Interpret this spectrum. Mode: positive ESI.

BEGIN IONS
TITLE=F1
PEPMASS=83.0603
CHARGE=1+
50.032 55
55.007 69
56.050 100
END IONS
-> Likely formula C4H6N2 ([M+H]+, ion C4H7N2+). Retention time: 2.0 min. Collision energy 40.

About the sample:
Organism or sample type: Homo sapiens
Instrument: Thermo Q Exactive Plus Orbitrap
Preparation in this study: CD163 magnetic bead isolation of myeloid cells, dried, reconstituted in 50% acetonitrile; HILIC XBridge Amide column, Q Exactive Plus, positive/negative polarity switching, m/z 70-850.
Sample metadata: material: peripheral blood myeloid cells; clinical group: glioblastoma; treatment: PBMC; chromatography: HILIC; Water''s Xbridge amide (100 x 3mm, 3.5 um)
Data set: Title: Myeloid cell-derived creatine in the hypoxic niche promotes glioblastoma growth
